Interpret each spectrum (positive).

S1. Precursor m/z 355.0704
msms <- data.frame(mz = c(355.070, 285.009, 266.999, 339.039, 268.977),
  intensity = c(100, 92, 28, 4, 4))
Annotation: Reads as siloxane background ion. RT = 39.3 min

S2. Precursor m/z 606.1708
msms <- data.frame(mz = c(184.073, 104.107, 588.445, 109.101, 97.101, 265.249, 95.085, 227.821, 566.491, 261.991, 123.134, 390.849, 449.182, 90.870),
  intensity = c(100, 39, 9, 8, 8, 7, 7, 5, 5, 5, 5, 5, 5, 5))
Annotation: Small ions: 109.101 C8H13+, 104.107 C5H14NO+, 97.101 C7H13+, 95.085 C7H11+. Formula: undetermined. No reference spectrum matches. RT = 38.4 min

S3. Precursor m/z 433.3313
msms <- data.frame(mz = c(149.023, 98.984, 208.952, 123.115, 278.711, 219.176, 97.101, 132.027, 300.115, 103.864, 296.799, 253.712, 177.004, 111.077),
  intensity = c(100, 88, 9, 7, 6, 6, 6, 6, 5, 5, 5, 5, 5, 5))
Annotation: Tentative composition C27H45O4+. RT = 39.0 min.
Structure candidates for C27H44O4 [M+H]+, most likely first: 2-O-decyl 1-O-nonyl benzene-1,2-dicarboxylate, CCCCCCCCCCOC(=O)c1ccccc1C(=O)OCCCCCCCCC (0.16); something else (0.84)
Peak formulas, by exact mass: 97.101: C7H13+; 149.023: C8H5O3+

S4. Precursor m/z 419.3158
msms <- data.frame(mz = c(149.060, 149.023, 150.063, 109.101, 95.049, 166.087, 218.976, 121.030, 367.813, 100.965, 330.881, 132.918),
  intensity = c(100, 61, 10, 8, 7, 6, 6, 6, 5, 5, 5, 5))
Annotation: Ion C26H43O4+, likely [M+H]+ of C26H42O4; structure open. RT = 42.1 min.
Peak formulas, by exact mass: 95.049: C6H7O+; 109.101: C8H13+; 149.023: C8H5O3+; 149.060: C9H9O2+

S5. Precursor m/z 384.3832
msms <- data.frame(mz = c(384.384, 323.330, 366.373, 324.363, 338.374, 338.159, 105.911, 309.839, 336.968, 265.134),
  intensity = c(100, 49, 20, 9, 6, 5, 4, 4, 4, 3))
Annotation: Ion C24H50NO2+, likely [M+H]+ of C24H49NO2; structure open. RT = 38.5 min.
Structure candidates for C24H49NO2 [M+H]+, most likely first: NAE 22:0, CCCCCCCCCCCCCCCCCCCCCC(=O)NCCO (0.29); something else (0.71)
Peak formulas, by exact mass: 323.330: C22H43O+ loss of C2H7NO; 324.363: C22H46N+ loss of C2H4O2; 366.373: C24H48NO+ loss of H2O; 384.384: C24H50NO2+ (precursor)

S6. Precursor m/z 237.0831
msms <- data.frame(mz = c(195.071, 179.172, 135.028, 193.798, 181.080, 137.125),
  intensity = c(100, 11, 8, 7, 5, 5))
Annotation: Probably not a sample metabolite as such: calcium adduct ion, CaC8H21O3S+. This scan alone may not settle the call. RT = 41.2 min

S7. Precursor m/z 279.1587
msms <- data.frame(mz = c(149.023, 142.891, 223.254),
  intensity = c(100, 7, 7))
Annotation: Ion C16H23O4+, likely [M+H]+ of C16H22O4; structure open. Class: Benzene and substituted derivatives. RT = 40.0 min.
Structure candidates for C16H22O4 [M+H]+, most likely first: Dibutyl phthalate, CCCCOC(=O)c1ccccc1C(=O)OCCCC (0.30); Diisobutyl phthalate, CC(C)COC(=O)c1ccccc1C(=O)OCC(C)C (0.07); Octyl hydrogen phthalate, CCCCCCCCOC(=O)c1ccccc1C(=O)O (0.07); something else (0.56)
Peak formulas, by exact mass: 149.023: C8H5O3+

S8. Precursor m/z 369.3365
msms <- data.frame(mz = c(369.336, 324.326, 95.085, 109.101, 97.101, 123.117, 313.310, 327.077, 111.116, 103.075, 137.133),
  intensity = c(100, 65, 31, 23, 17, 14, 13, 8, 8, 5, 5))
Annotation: Composition C23H45O3+; not identified further. RT = 37.8 min.
Peak formulas, by exact mass: 95.085: C7H11+; 97.101: C7H13+; 103.075: C5H11O2+; 109.101: C8H13+; 111.116: C8H15+; 123.117: C9H15+; 137.133: C10H17+; 313.310: C20H41O2+ loss of C3H4O; 369.336: C23H45O3+ (precursor)

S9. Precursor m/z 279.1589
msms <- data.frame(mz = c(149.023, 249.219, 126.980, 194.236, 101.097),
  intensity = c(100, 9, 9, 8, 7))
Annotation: Ion C16H23O4+, likely [M+H]+ of C16H22O4; structure open. RT = 37.8 min.
Structure candidates for C16H22O4 [M+H]+, most likely first: Diisobutyl phthalate, CC(C)COC(=O)c1ccccc1C(=O)OCC(C)C (0.30); Dibutyl phthalate, CCCCOC(=O)c1ccccc1C(=O)OCCCC (0.07); Octyl hydrogen phthalate, CCCCCCCCOC(=O)c1ccccc1C(=O)O (0.07); 2-Methyl butyl propyl phthalate, CCCOC(=O)c1ccccc1C(=O)OCC(C)CC (0.03); something else (0.53)
Peak formulas, by exact mass: 101.097: C6H13O+; 149.023: C8H5O3+

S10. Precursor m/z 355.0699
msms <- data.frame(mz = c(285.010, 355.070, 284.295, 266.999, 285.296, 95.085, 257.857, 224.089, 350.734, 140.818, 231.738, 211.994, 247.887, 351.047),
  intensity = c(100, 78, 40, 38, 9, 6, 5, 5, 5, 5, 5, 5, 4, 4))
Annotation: Reads as siloxane background ion. This scan alone may not settle the call. RT = 40.5 min

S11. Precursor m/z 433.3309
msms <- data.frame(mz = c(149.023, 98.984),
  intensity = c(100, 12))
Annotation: Tentative composition C27H45O4+. RT = 44.3 min.
Structure candidates for C27H44O4 [M+H]+, most likely first: 2-O-decyl 1-O-nonyl benzene-1,2-dicarboxylate, CCCCCCCCCCOC(=O)c1ccccc1C(=O)OCCCCCCCCC (0.16); something else (0.84)
Peak formulas, by exact mass: 149.023: C8H5O3+

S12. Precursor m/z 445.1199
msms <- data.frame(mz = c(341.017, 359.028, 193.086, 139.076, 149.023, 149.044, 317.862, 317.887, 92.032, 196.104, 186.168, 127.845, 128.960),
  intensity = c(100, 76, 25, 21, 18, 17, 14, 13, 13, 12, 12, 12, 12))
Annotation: Small ions: 149.044 C5H9O5+, 139.076 C8H11O2+. Formula: undetermined. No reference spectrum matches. RT = 40.5 min

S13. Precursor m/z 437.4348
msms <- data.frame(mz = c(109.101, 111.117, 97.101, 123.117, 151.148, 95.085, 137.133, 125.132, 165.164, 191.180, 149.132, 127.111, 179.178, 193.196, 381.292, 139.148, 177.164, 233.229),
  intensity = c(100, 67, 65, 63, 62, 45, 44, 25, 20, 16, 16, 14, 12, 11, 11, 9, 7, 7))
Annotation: Ion C29H57O2+, likely [M+H]+ of C29H56O2; structure open. RT = 38.6 min.
Peak formulas, by exact mass: 95.085: C7H11+; 97.101: C7H13+; 109.101: C8H13+; 111.117: C8H15+; 123.117: C9H15+; 125.132: C9H17+; 127.111: C8H15O+; 137.133: C10H17+; 139.148: C10H19+; 149.132: C11H17+; 151.148: C11H19+; 165.164: C12H21+; 177.164: C13H21+; 179.178: C13H23+; 191.180: C14H23+

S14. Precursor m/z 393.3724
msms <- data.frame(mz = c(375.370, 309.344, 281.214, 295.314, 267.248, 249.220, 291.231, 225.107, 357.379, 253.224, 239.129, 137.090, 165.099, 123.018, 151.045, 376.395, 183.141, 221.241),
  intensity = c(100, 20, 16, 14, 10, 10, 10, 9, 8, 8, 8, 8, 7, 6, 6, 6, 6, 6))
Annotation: Tentative composition C26H49O2+. This scan alone may not settle the call. Much of the strong signal is not assigned to this ion. RT = 43.3 min

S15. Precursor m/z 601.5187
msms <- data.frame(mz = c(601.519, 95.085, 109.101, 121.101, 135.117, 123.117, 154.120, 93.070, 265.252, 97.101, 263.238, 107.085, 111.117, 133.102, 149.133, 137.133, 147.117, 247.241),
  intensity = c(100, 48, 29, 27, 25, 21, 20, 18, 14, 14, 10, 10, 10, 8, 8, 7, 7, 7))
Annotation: Ion C39H69O4+, likely [M+H-H2O]+ of C39H70O5; structure open. RT = 44.0 min.
Peak formulas, by exact mass: 93.070: C7H9+; 95.085: C7H11+; 97.101: C7H13+; 107.085: C8H11+; 109.101: C8H13+; 111.117: C8H15+; 121.101: C9H13+; 123.117: C9H15+; 133.102: C10H13+; 135.117: C10H15+; 137.133: C10H17+; 147.117: C11H15+; 149.133: C11H17+; 247.241: C18H31+; 265.252: C18H33O+; 601.519: C39H69O4+ (precursor)

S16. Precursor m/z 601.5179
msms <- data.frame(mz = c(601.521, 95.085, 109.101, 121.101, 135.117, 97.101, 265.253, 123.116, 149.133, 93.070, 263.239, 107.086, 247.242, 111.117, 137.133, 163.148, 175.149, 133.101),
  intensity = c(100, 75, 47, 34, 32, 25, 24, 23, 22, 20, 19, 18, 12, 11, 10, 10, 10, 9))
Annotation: Ion C39H69O4+, likely [M+H-H2O]+ of C39H70O5; structure open. RT = 43.1 min.
Peak formulas, by exact mass: 93.070: C7H9+; 95.085: C7H11+; 97.101: C7H13+; 107.086: C8H11+; 109.101: C8H13+; 111.117: C8H15+; 121.101: C9H13+; 123.116: C9H15+; 133.101: C10H13+; 135.117: C10H15+; 137.133: C10H17+; 149.133: C11H17+; 163.148: C12H19+; 247.242: C18H31+; 265.253: C18H33O+; 601.521: C39H69O4+ (precursor)

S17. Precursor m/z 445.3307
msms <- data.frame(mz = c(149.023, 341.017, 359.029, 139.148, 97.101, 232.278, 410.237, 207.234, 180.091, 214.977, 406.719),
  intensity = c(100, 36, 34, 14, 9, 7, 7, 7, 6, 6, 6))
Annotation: Ion C28H45O4+, likely [M+H]+ of C28H44O4; structure open. RT = 42.6 min.
Structure candidates for C28H44O4 [M+H]+, most likely first: CCCCCCC=CCCOC(=O)c1ccccc1C(=O)OCCCCCCCCCC (in silico) (0.11); something else (0.89)
Peak formulas, by exact mass: 97.101: C7H13+; 139.148: C10H19+; 149.023: C8H5O3+

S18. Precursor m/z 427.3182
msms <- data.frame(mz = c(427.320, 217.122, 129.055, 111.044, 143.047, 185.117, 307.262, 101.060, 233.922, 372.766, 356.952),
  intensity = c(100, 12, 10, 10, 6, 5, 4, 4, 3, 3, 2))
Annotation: Tentative composition C26H44NaO3+. RT = 41.1 min.
Structure candidates for C26H44O3 [M+Na]+, most likely first: 1-(4-hydroxyphenyl)ethyl octadecanoate, CCCCCCCCCCCCCCCCCC(=O)OC(C)c1ccc(O)cc1 (0.24); something else (0.76)
Peak formulas, by exact mass: 101.060: C5H9O2+; 111.044: C6H7O2+; 129.055: C6H9O3+; 143.047: C8H8NaO+; 185.117: C10H17O3+; 217.122: C14H17O2+; 307.262: C20H35O2+; 427.320: C26H44NaO3+ (precursor)

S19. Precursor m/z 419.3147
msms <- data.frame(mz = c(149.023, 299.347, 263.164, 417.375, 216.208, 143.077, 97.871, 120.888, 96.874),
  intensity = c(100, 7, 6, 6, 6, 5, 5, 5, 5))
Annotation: Ion C26H43O4+, likely [M+H]+ of C26H42O4; structure open. Class: Benzene and substituted derivatives. RT = 40.9 min.
Structure candidates for C26H42O4 [M+H]+, most likely first: Diisononyl phthalate, CC(C)CCCCCCOC(=O)c1ccccc1C(=O)OCCCCCCC(C)C (0.21); Octyl decyl phthalate, CCCCCCCCCCOC(=O)c1ccccc1C(=O)OCCCCCCCC (0.06); 1-O-dodecyl 2-O-(4-methylpentyl) benzene-1,2-dicarboxylate, CCCCCCCCCCCCOC(=O)c1ccccc1C(=O)OCCCC(C)C (0.04); Dinonyl phthalate, CCCCCCCCCOC(=O)c1ccccc1C(=O)OCCCCCCCCC (0.03); something else (0.66)
Peak formulas, by exact mass: 149.023: C8H5O3+; 263.164: C16H23O3+

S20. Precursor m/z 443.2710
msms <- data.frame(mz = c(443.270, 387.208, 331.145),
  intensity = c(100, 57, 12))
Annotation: Precursor loses C4H8 to 387.208. Formula candidates: C28H40ClO2+ (61% of fragment height). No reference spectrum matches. RT = 38.7 min

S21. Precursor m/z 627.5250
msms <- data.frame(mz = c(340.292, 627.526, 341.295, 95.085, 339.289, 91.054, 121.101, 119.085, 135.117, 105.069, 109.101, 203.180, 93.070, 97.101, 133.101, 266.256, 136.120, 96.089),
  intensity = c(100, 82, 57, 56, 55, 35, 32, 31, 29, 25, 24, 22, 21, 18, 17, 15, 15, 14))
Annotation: Small ions: 135.117 C10H15+, 133.101 C10H13+, 121.101 C9H13+, 119.085 C9H11+, 109.101 C8H13+, 105.069 C8H9+, 97.101 C7H13+, 95.085 C7H11+, 93.070 C7H9+, 91.054 C7H7+. Formula: undetermined. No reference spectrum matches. RT = 43.5 min

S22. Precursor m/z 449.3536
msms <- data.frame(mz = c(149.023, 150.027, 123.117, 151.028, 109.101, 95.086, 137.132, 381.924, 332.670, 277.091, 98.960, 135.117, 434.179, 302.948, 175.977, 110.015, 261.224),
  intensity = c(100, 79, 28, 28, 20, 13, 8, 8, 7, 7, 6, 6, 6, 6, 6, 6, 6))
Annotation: Small ions: 137.132 C10H17+, 135.117 C10H15+, 123.117 C9H15+, 109.101 C8H13+, 95.086 C7H11+. Formula: undetermined. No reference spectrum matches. RT = 44.0 min

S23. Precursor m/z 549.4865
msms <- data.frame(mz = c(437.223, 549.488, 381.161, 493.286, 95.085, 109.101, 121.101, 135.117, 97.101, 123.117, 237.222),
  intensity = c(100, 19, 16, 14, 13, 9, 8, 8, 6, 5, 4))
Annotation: Composition C35H65O4+; not identified further. This scan alone may not settle the call. Much of the strong signal is not assigned to this ion. RT = 43.1 min

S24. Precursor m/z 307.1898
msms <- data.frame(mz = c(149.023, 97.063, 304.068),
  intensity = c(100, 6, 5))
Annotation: Ion C18H27O4+, likely [M+H]+ of C18H26O4; structure open. RT = 43.3 min.
Structure candidates for C18H26O4 [M+H]+, most likely first: Dipentyl phthalate, CCCCCOC(=O)c1ccccc1C(=O)OCCCCC (0.30); Monoisodecyl phthalate, CC(C)CCCCCCCOC(=O)c1ccccc1C(=O)O (0.03); something else (0.67)
Peak formulas, by exact mass: 149.023: C8H5O3+

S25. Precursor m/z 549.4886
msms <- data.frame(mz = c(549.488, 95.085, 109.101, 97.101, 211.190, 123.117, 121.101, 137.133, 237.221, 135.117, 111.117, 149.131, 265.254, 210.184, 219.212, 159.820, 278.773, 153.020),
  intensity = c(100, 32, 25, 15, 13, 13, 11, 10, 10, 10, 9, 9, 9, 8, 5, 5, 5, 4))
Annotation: Ion C35H65O4+, likely [M+H-H2O]+ of C35H66O5; structure open. RT = 39.8 min.
Peak formulas, by exact mass: 95.085: C7H11+; 97.101: C7H13+; 109.101: C8H13+; 111.117: C8H15+; 121.101: C9H13+; 123.117: C9H15+; 135.117: C10H15+; 137.133: C10H17+; 149.131: C11H17+; 237.221: C16H29O+; 549.488: C35H65O4+ (precursor)

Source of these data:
Sample origin: Homo sapiens
Mass spectrometer: LTQ Orbitrap Velos
Study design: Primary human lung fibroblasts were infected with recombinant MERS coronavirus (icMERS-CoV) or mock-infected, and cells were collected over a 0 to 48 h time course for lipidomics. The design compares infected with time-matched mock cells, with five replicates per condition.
This injection: treatment: mock infection (no virus); time: 12 h; material: primary lung fibroblasts; method: lipidomics LC-MS/MS, positive mode, HSS T3, LTQ Orbitrap Velos
Dataset: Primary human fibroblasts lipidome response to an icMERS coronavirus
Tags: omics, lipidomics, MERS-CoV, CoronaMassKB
